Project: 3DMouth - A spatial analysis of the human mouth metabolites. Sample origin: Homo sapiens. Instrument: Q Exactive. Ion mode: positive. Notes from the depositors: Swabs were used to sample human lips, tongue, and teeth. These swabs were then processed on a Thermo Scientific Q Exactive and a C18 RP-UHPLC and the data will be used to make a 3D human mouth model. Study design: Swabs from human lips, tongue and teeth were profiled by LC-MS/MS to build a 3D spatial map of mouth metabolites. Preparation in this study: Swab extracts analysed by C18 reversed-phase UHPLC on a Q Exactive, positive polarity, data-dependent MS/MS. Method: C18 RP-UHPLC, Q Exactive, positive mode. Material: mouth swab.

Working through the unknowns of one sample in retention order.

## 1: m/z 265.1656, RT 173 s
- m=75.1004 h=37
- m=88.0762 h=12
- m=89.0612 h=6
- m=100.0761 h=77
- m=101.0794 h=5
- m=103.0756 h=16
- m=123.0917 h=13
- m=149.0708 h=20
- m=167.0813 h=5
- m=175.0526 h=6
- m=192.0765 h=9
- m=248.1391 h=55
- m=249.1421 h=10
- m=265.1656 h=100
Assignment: Likely formula C13H20N4O2 ([M+H]+, ion C13H21N4O2+). Confidence 0.89.
Annotated peaks: m/z 265.1656 C13H21N4O2+ precursor; m/z 248.1391 C13H18N3O2+ (NH3 lost); m/z 192.0765 C9H10N3O2+ (C4H11N lost); m/z 167.0813 C8H11N2O2+ (C5H10N2 lost); m/z 149.0708 C8H9N2O+; m/z 123.0917 C7H11N2+; m/z 103.0756 C5H11O2+; m/z 100.0761 C5H10NO+; m/z 88.0762 C4H10NO+

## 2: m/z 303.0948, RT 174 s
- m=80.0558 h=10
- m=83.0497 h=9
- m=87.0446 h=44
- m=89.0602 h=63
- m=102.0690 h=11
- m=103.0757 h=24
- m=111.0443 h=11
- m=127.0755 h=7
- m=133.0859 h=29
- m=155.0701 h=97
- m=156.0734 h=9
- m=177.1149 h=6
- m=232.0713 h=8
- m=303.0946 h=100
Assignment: Fragments with one fitting formula: 89.0602 C4H9O2+, 87.0446 C4H7O2+. Ranked ion formulas (unconfirmed): C10H15N4O7+ (83% of fragment height). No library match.

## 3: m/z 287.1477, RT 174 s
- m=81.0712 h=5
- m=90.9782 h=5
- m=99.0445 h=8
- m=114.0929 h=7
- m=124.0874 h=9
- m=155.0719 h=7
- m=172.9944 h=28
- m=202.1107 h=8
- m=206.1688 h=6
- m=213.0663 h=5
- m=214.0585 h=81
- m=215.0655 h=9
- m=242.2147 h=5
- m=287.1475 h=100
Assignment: Best ion formula, uncertain: C13H20N4NaO2+. This ion alone may not settle the call. Confidence 0.56.
Annotated peaks: m/z 287.1475 C13H20N4NaO2+ precursor; m/z 214.0585 C9H9N3NaO2+ (C4H11N lost); m/z 124.0874 C6H10N3+; m/z 114.0929 C6H12NO+; m/z 99.0445 C5H7O2+; m/z 90.9782 C3NaO2+; m/z 81.0712 C6H9+

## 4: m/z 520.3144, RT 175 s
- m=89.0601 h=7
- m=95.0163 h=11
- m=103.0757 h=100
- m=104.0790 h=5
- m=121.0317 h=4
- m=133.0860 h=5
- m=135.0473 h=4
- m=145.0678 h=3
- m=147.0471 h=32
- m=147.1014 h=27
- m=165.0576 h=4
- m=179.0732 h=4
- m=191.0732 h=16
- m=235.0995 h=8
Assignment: Best ion formula, uncertain: C22H50NO10S+. Confidence 0.85.
Annotated peaks: m/z 191.0732 C8H15O3S+; m/z 179.0732 C7H15O3S+; m/z 165.0576 C6H13O3S+; m/z 147.1014 C7H15O3+; m/z 147.0471 C6H11O2S+; m/z 103.0757 C5H11O2+; m/z 95.0163 C2H7O2S+; m/z 89.0601 C4H9O2+

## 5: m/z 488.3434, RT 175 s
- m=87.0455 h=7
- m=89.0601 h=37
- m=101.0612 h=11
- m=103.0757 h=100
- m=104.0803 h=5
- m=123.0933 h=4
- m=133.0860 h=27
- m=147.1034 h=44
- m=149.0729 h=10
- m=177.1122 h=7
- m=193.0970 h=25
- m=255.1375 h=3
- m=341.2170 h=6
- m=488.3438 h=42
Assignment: The ion is C22H50NO10+. A better scan would help confirm this. Confidence 0.98.
Annotated peaks: m/z 488.3438 C22H50NO10+ precursor; m/z 341.2170 C15H33O8+; m/z 177.1122 C8H17O4+; m/z 147.1034 C7H15O3+; m/z 103.0757 C5H11O2+; m/z 101.0612 C5H9O2+; m/z 89.0601 C4H9O2+; m/z 87.0455 C4H7O2+

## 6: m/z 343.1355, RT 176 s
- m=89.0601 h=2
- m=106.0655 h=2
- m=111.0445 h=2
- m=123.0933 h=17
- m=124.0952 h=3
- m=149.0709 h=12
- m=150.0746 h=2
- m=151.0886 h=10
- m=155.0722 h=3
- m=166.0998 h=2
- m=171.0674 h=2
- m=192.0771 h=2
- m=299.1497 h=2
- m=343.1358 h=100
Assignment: Fragments with one fitting formula: 123.0933 C7H11N2+, 106.0655 C7H8N+, 89.0601 C4H9O2+. No confident formula. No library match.

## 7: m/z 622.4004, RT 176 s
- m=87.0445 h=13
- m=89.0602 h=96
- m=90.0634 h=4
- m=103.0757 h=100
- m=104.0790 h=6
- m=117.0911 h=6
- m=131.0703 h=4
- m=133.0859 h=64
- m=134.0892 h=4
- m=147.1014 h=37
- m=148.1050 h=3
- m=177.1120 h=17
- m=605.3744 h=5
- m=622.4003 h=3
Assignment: [M+NH4]+ of C27H56O14; best candidate, uncertain: COCCOCCOCCOCCOCCOCCOCCOCCOCCOCCOCCOCCOCCO. Confidence 0.65.
Structure candidates for C27H56O14 [M+NH4]+, most likely first: 0.65 COCCOCCOCCOCCOCCOCCOCCOCCOCCOCCOCCOCCOCCO; 0.35 something else
Annotated peaks: m/z 622.4003 C27H60NO14+ precursor; m/z 605.3744 C27H57O14+ (NH3 lost); m/z 177.1120 C8H17O4+; m/z 147.1014 C7H15O3+; m/z 131.0703 C6H11O3+; m/z 117.0911 C6H13O2+; m/z 103.0757 C5H11O2+; m/z 89.0602 C4H9O2+; m/z 87.0445 C4H7O2+

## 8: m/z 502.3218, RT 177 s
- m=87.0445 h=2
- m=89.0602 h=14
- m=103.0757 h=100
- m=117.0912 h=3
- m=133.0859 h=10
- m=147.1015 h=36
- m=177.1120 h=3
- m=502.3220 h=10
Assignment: Likely formula C22H44O11 ([M+NH4]+, ion C22H48NO11+). Confidence 0.87.
Structure candidates, most likely first: 0.08 COCCOCCOCCOCCOCCOCCOCCOCCOCCOCC1CO1 as [M+NH4]+; 0.07 COCCOCCOCCOCCOCCOCCOCCOCCOCCOCCOCN as [M+H]+; 0.07 COCCOCCOCCOCCOCCOCCOCCOCCOCCOCCC=O as [M+NH4]+; 0.04 COCCOCCOCCOCCOCCOCCOCCOCCOCCOCC(C)=O as [M+NH4]+; 0.74 something else
Annotated peaks: m/z 502.3220 C22H48NO11+ precursor; m/z 147.1015 C7H15O3+; m/z 103.0757 C5H11O2+; m/z 89.0602 C4H9O2+
